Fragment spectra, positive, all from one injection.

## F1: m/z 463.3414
57.0704:14[C4H9+] 69.0702:17[C5H9+] 81.0701:17[C6H9+] 83.0857:15[C6H11+] 95.0856:22[C7H11+] 109.1013:18[C8H13+] 173.0210:100 313.2139:70 427.3207:22[C28H43O3+ loss of 2 H2O] 445.3308:13[C28H45O4+ loss of H2O]
Interpretation: Ion formula probably C28H47O5+. (p = 0.70). RT 422 s.

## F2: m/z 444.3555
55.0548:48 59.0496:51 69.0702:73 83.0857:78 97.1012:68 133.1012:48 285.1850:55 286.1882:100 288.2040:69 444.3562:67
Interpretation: Ion formula probably C29H47O3+. The selected precursor is its M+1 isotope peak. (p = 0.79). RT 420 s.

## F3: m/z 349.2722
69.0702:10[C5H9+] 81.0700:6[C6H9+] 83.0856:6[C6H11+] 95.0855:7[C7H11+] 107.0855:6[C8H11+] 123.0804:31[C8H11O+] 179.1430:37[C12H19O+] 293.2108:24[C18H29O3+ loss of C4H8] 331.2632:6[C22H35O2+ loss of H2O] 349.2747:100[C22H37O3+ (precursor)]
Interpretation: Ion C22H37O3+, likely [M+H]+ of C22H36O3; structure open. A better scan would help confirm this. (p = 0.70). RT 423 s.
Chance of each structure for C22H36O3 [M+H]+: 12,15-Epoxy-13,14-dimethyleicosa-10,12,14-trienoic acid, CCCCCc1oc(C=CCCCCCCCCC(=O)O)c(C)c1C (0.48) | something else (0.52)

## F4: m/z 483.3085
81.0701:18[C6H9+] 95.0855:24[C7H11+] 107.0855:19[C8H11+] 109.1014:20[C8H13+] 121.1012:22 163.0731:55[C8H12NaO2+] 421.3082:23[C27H42NaO2+ loss of CH2O3] 439.3184:69[C27H44NaO3+ loss of CO2] 465.2915:19 483.3067:100[C28H44NaO5+ (precursor)]
Interpretation: Ion C28H44NaO5+, likely [M+Na]+ of C28H44O5; structure open. A better scan would help confirm this. (p = 0.84). RT 418 s.

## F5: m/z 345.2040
81.0701:12[C6H9+] 95.0856:16[C7H11+] 99.0441:19[C5H7O2+] 107.0855:10[C8H11+] 109.1013:14[C8H13+] 121.1012:11 133.1013:11 135.1169:8 159.1171:8 345.2040:100[C19H30NaO4+ (precursor)]
Interpretation: Ion formula probably C19H30NaO4+. A better scan would help confirm this. (p = 0.68). RT 415 s.

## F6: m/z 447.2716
81.0701:2[C6H9+] 189.0522:32[C9H10NaO3+] 203.0677:5[C10H12NaO3+] 249.0734:27[C11H14NaO5+] 263.0890:4[C12H16NaO5+] 288.2034:2 369.2398:8[C22H34NaO3+ loss of C2H6O3] 387.2502:17[C22H36NaO4+ loss of C2H4O2] 429.3645:7 447.2716:100[C24H40NaO6+ (precursor)]
Interpretation: Ion C24H40NaO6+, likely [M+Na]+ of C24H40O6; structure open. (p = 0.73). RT 422 s.
Chance of each structure for C24H40O6 [M+Na]+: CCCCCCCCCCCC(CC1=CC(O)C=C(OC)C1OC(C)=O)OC(C)=O (0.06) | 4,5-di-O-acetyl hygrophorone A14, CCCCCCCCCCCCCCC(OC(C)=O)C1(O)C(=O)C=CC1OC(C)=O (0.06) | 1,4-di-O-acetyl hygrophorone E14, CCCCCCCCCCCCCCC(=O)C1(O)C(OC(C)=O)C=CC1OC(C)=O (0.05) | CCCCCCCCCCCC1CC(OC(C)=O)CC2(CC3OC(=O)CCC3O2)O1 (in silico) (0.03) | CCCCCCCCCCCC(O)CC1CC(O)CC2(CC3OC(=O)C=CC3O2)O1 (in silico) (0.03) | something else (0.77)

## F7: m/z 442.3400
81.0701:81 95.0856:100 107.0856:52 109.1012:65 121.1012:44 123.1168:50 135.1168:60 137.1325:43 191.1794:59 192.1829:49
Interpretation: Ion C29H45O3+, likely [M+H]+ of C29H44O3; structure open. Likely class: Prenol lipids. The selected precursor is its M+1 isotope peak. (p = 0.76). RT 427 s.

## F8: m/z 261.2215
81.0701:27[C6H9+] 93.0699:22[C7H9+] 95.0855:29[C7H11+] 107.0855:19[C8H11+] 109.1012:17[C8H13+] 121.1012:29 135.1167:28 149.1325:17 243.2108:50[C18H27+ loss of H2O] 261.2214:100[C18H29O+ (precursor)]
Interpretation: Tentatively the lipid FA 18:3 (C18H30O2, [M+H-H2O]+). (p = 0.54). RT 420 s.

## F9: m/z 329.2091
81.0701:8[C6H9+] 93.0701:7[C7H9+] 95.0856:10[C7H11+] 107.0856:6[C8H11+] 109.1012:9[C8H13+] 119.0855:12[C9H11+] 121.1012:8 147.1165:6 159.1169:6 329.2088:100[C19H30NaO3+ (precursor)]
Interpretation: Ion formula probably C19H30NaO3+. (p = 0.71). RT 414 s.

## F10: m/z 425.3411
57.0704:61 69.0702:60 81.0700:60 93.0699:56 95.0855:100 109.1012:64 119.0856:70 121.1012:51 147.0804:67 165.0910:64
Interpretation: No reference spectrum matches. Candidate ion formulas, none certain: C29H45O2+ 0.88. Under C29H45O2+: assigned ions: 165.0910 C10H13O2+, 147.0804 C10H11O+, 119.0856 C9H11+, 109.1012 C8H13+, 95.0855 C7H11+, 93.0699 C7H9+, 81.0700 C6H9+, 69.0702 C5H9+, 57.0704 C4H9+. RT 422 s.

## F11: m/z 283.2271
67.0547:42[C5H7+] 81.0701:76[C6H9+] 85.1013:76[C6H13+] 95.0856:81[C7H11+] 109.1013:56[C8H13+] 113.0961:100[C7H13O+] 121.1012:68 135.1168:41 155.1066:65[C9H15O2+] 251.2007:87[C16H27O2+ loss of CH4O]
Interpretation: Tentatively the lipid FA 16:2;O methyl ester (C17H30O3, [M+H]+). (p = 0.60). RT 429 s.

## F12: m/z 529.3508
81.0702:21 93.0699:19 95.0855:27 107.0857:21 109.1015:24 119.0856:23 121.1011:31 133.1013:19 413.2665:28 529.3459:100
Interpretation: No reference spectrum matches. Formula: undetermined. By mass alone: 119.0856 C9H11+, 109.1015 C8H13+, 107.0857 C8H11+, 95.0855 C7H11+, 93.0699 C7H9+, 81.0702 C6H9+. RT 412 s.

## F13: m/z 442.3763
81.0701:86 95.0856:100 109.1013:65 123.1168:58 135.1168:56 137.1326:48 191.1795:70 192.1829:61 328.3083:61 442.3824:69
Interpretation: Ion C30H49O2+, likely [M+H]+ of C30H48O2; structure open. The selected precursor is its M+1 isotope peak. (p = 0.76). RT 429 s.

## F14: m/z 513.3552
93.0700:8[C7H9+] 95.0856:10[C7H11+] 107.0855:10[C8H11+] 109.1011:8[C8H13+] 121.1011:8 329.2109:8[C21H29O3+] 397.2710:23[C24H38NaO3+] 481.3323:8 495.3428:10 513.3573:100[C30H50NaO5+ (precursor)]
Interpretation: Ion formula probably C30H50NaO5+. (p = 0.78). RT 426 s.

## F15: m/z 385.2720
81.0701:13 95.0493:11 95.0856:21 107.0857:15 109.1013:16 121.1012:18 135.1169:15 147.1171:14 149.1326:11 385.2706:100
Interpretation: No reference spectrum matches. Candidate ion formulas, none certain: C23H38NaO3+ 0.42. By mass alone: 109.1013 C8H13+, 107.0857 C8H11+, 95.0856 C7H11+, 95.0493 C6H7O+, 81.0701 C6H9+. RT 414 s.

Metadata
Source given for the study: environmental samples
Mass spectrometer: Q Exactive
Study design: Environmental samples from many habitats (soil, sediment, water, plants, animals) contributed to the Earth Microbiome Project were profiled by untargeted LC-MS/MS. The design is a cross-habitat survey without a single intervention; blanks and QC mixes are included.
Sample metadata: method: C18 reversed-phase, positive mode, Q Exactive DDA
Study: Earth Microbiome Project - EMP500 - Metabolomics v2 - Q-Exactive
